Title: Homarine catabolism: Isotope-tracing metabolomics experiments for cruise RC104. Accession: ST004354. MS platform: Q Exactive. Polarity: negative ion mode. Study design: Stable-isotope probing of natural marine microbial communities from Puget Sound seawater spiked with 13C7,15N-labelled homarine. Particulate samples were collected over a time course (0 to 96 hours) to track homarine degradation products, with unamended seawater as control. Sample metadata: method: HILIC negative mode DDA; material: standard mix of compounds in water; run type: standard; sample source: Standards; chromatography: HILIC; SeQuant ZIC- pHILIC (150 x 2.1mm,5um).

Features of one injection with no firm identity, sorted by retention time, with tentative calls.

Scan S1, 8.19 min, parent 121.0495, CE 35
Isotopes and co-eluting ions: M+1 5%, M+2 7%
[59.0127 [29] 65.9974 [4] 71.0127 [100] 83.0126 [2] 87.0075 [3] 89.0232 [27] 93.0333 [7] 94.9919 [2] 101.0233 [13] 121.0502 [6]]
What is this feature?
Neutral losses: CH4O to 89.0232. Small ions: 89.0232 C3H5O3-, 59.0127 C2H3O2-. Possible markers: 89.0232 (lactate).

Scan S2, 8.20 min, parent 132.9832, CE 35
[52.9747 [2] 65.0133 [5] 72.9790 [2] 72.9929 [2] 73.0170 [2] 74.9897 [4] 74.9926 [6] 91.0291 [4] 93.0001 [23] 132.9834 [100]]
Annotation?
Small ions: 72.9929 C2HO3-. The spectrum may be mixed.

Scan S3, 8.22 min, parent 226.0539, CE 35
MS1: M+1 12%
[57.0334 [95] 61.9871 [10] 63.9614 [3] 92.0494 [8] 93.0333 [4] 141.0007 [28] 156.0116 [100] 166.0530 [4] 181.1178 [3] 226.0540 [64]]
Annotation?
Small ions: 92.0494 C6H6N-, 57.0334 C3H5O-.

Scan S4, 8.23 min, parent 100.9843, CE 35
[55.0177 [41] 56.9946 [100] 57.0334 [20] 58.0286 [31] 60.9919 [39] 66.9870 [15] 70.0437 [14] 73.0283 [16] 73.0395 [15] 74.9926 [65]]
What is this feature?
Neutral losses: CO2 to 56.9946. The spectrum may be mixed.

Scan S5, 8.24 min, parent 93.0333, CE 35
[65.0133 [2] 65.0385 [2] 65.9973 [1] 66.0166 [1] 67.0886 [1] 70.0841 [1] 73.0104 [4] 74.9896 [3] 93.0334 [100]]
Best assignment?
Neutral losses: CO to 65.0385. Small ions: 65.0385 C5H5-.

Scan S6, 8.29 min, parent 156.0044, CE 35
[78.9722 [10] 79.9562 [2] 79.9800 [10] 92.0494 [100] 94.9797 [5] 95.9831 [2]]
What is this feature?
Likely inorganic or metal-containing ion. Confidence 0.80. The spectrum may be mixed.

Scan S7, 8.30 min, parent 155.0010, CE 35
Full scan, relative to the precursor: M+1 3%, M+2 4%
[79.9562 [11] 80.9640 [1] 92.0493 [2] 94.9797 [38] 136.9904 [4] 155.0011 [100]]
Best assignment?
Likely inorganic or metal-containing ion. A better scan would help confirm this. Confidence 0.78.

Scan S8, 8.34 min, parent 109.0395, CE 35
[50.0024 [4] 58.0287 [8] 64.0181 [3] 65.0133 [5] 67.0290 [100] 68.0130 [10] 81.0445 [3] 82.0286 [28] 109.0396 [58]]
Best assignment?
Neutral losses: HCN to 82.0286, C2H2O to 67.0290. Small ions: 82.0286 C4H4NO-, 68.0130 C3H2NO-, 67.0290 C3H3N2-.

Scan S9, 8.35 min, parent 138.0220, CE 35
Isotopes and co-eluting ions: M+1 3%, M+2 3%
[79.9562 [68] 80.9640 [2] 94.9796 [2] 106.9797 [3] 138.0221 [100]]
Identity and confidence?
Likely inorganic or metal-containing ion. Confidence 0.80.

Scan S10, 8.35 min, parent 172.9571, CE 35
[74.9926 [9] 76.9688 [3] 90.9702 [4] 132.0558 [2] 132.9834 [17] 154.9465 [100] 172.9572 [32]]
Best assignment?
Likely inorganic or metal-containing ion. A better scan would help confirm this. Confidence 0.75.

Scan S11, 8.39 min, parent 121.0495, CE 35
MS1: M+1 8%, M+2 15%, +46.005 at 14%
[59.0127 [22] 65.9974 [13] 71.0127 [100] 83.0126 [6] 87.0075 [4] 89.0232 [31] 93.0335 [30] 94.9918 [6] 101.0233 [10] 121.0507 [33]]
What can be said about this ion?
Neutral losses: CH4O to 89.0232. Small ions: 89.0232 C3H5O3-, 59.0127 C2H3O2-. Possible markers: 89.0232 (lactate).

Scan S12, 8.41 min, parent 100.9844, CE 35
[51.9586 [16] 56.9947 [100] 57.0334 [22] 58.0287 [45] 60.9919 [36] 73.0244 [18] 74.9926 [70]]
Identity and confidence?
Neutral losses: CO2 to 56.9947. The spectrum may be mixed.

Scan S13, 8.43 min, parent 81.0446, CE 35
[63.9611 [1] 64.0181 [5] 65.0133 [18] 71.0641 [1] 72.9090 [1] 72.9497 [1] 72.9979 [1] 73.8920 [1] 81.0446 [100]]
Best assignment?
Neutral losses: NH3 to 64.0181. Small ions: 64.0181 C4H2N-.

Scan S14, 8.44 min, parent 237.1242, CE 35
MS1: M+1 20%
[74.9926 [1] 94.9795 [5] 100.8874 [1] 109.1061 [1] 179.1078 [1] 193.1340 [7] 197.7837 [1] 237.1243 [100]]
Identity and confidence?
Likely inorganic or metal-containing ion. A better scan would help confirm this. Confidence 0.78.

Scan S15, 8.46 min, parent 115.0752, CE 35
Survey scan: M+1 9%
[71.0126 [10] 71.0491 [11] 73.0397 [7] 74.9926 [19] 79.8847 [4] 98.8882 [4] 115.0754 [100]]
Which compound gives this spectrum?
Small ions: 73.0397 C2H5N2O-, 71.0491 C4H7O-, 71.0126 C3H3O2-.

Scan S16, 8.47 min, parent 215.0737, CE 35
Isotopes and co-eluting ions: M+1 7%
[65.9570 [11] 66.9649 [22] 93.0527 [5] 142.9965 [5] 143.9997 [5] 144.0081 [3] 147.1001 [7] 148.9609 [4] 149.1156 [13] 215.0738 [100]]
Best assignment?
No confident match or formula.

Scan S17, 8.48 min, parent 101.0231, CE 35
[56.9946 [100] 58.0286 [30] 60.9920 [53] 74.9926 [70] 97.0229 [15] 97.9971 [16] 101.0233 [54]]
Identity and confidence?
Best ion formula, uncertain: C4H5O3-. The spectrum may be mixed.

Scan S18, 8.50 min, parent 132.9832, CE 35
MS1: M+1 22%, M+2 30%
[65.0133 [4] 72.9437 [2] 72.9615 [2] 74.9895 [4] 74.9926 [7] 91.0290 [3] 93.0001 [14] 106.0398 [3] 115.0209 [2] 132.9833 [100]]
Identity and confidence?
Neutral losses: C2H4O2 to 72.9615.

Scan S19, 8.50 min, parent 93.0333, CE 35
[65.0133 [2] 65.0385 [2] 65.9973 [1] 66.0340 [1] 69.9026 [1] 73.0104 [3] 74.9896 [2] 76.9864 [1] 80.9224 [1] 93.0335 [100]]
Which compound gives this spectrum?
Neutral losses: CO to 65.0385. Small ions: 65.0385 C5H5-.

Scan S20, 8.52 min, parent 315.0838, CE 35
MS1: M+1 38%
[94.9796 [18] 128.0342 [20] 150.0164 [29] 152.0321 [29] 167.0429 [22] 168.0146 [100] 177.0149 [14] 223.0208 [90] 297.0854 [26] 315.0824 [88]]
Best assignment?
Small ions: 128.0342 C5H6NO3-.

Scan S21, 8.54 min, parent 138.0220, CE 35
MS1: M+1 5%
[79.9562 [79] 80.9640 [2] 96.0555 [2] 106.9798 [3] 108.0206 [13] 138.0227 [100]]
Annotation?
Likely inorganic or metal-containing ion. Confidence 0.80.

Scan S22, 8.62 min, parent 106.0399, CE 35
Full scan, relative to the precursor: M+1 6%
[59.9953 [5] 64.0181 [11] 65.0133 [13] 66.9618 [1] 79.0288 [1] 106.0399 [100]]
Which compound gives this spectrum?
Small ions: 79.0288 C4H3N2-, 64.0181 C4H2N-.

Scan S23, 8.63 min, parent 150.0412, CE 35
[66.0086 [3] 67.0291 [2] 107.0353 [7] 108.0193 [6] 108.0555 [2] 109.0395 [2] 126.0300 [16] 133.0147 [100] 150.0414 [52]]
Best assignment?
Small ions: 108.0193 C4H2N3O-, 107.0353 C4H3N4-.

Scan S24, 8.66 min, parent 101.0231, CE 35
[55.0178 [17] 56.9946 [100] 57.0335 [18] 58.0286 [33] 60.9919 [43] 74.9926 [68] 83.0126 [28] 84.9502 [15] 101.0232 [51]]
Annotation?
Ion formula C4H5O3-; adduct and structure open. The spectrum may be mixed.

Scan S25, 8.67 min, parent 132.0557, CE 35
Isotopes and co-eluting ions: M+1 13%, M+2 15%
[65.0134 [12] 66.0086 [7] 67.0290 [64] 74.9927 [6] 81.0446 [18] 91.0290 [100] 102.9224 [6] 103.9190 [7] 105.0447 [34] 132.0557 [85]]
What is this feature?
Neutral losses: HCN to 105.0447. Small ions: 105.0447 C6H5N2-, 91.0290 C5H3N2-.

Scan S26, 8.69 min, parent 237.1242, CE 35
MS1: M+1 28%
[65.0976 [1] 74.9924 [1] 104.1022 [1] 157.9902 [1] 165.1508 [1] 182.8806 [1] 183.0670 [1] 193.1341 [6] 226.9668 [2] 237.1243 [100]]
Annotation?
Likely inorganic or metal-containing ion. A better scan would help confirm this. Confidence 0.78.

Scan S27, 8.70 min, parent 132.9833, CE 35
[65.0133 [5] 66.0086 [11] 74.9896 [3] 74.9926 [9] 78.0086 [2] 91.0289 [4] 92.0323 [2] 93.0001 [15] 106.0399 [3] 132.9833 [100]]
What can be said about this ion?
Unassigned. The spectrum may be mixed.

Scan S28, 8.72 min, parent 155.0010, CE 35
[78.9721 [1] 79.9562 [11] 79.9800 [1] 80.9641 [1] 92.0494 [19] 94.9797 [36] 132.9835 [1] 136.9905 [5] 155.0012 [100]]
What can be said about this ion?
Likely inorganic or metal-containing ion. Confidence 0.80.

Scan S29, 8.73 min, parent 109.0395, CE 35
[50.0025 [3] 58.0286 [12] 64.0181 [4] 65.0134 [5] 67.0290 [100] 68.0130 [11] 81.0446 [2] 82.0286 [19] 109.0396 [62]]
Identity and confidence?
Neutral losses: HCN to 82.0286, C2H2O to 67.0290. Small ions: 82.0286 C4H4NO-, 68.0130 C3H2NO-, 67.0290 C3H3N2-.

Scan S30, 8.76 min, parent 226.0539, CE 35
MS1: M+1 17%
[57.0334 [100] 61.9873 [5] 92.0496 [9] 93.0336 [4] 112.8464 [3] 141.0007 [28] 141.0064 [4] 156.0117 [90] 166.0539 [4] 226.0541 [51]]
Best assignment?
Small ions: 92.0496 C6H6N-, 57.0334 C3H5O-.
